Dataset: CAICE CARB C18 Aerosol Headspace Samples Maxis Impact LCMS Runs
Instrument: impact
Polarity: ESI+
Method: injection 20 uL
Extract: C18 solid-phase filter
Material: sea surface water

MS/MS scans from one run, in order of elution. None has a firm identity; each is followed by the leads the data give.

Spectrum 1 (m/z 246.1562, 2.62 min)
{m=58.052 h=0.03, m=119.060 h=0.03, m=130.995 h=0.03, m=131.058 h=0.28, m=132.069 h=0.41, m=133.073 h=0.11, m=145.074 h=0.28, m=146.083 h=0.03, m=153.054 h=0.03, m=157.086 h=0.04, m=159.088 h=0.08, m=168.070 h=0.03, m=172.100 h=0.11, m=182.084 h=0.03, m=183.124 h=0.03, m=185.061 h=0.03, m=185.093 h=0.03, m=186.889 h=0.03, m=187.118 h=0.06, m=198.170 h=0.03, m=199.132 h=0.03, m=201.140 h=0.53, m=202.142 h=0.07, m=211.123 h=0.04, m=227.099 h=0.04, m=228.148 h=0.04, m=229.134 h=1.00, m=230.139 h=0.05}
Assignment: Likely formula C14H19N3O ([M+H]+, ion C14H20N3O+).
Ranked candidates for C14H19N3O [M+H]+: NC(=O)CCCCCCc1nc2ccccc2[nH]1 (in silico): 0.15; not listed: 0.85
Fragment ions: m/z 145.074 C9H9N2+; m/z 201.140 C13H17N2+ (CH3NO lost); m/z 228.148 C14H18N3+ (H2O lost); m/z 229.134 C14H17N2O+ (NH3 lost)

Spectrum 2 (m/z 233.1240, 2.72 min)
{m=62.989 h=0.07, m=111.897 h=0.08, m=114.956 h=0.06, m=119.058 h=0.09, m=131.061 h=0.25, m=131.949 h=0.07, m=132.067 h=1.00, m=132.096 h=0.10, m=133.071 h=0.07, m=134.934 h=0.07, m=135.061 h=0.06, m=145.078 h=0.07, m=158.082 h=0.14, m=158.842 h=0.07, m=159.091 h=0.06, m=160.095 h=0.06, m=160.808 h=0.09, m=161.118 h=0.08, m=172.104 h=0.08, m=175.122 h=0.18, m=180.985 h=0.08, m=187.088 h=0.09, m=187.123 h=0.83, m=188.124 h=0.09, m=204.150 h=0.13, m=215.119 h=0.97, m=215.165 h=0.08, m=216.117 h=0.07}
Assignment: [M+H]+ of C13H16N2O2; a weak lead is Pirmagrel, O=C(O)CCCCCc1cccc2cncn12 or something close to it.
Ranked candidates for C13H16N2O2 [M+H]+: Pirmagrel, O=C(O)CCCCCc1cccc2cncn12: 0.47; not listed: 0.53
Fragment ions: m/z 131.061 C8H7N2+; m/z 145.078 C9H9N2+ (C4H8O2 lost); m/z 159.091 C10H11N2+ (C3H6O2 lost); m/z 175.122 C11H15N2+ (C2H2O2 lost); m/z 187.088 C11H11N2O+ (C2H6O lost); m/z 187.123 C12H15N2+ (CH2O2 lost); m/z 215.119 C13H15N2O+ (H2O lost)

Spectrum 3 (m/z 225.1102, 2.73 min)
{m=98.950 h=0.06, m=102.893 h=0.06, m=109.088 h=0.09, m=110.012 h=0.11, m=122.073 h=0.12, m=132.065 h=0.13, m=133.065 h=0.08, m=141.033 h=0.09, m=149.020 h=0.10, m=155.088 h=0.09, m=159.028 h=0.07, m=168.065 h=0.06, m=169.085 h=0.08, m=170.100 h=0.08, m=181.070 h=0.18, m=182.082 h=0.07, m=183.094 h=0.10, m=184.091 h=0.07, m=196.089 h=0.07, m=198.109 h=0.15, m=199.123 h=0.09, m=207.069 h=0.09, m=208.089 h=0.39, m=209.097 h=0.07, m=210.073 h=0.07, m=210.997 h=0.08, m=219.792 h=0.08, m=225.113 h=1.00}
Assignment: Tentative composition C13H13N4+. This scan alone may not settle the call.

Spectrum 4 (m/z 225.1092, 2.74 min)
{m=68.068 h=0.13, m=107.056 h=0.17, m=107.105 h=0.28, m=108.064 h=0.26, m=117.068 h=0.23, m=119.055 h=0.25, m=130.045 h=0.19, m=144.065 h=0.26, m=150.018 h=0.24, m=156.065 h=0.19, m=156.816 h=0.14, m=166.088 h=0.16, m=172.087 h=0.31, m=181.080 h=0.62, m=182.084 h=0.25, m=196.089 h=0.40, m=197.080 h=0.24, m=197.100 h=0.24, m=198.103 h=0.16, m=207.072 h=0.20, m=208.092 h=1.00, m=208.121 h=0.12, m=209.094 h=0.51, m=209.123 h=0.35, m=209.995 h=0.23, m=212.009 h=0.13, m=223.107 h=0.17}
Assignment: Mass differences fit C2H4 to 197.080. Low-mass fragments fit 108.064 C3H10NO3+. No confident formula. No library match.

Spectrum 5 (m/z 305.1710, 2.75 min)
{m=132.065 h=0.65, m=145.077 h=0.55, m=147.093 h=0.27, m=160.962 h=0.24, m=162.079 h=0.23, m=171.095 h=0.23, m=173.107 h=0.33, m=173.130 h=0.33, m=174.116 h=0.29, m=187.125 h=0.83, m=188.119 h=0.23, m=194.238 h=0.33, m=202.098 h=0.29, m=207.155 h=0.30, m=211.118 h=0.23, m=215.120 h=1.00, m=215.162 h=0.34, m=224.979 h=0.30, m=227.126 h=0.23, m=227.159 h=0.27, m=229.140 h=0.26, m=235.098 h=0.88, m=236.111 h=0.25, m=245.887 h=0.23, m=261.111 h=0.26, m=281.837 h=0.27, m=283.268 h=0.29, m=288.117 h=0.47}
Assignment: Mass differences fit C6H6 to 227.126, C5H8O4 to 173.130. No confident formula. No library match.

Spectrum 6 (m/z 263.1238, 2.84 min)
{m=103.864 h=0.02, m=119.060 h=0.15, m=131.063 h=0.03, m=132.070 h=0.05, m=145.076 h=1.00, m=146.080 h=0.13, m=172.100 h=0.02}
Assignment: No confident formula. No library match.

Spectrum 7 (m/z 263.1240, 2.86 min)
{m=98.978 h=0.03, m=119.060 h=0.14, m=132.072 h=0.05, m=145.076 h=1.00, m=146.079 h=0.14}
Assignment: No confident formula. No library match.

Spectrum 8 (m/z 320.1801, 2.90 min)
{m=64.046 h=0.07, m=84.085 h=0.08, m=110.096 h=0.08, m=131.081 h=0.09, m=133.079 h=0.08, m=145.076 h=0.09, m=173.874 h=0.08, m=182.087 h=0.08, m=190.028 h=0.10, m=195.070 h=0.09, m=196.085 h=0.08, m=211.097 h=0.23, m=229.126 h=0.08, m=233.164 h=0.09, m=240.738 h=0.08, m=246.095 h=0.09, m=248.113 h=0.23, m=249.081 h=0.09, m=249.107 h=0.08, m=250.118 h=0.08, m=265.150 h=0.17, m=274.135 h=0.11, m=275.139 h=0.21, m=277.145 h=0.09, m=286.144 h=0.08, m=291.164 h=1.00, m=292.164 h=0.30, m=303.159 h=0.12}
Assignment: Tentative formulas, best first: C13H26N3O6+ 0.35. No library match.
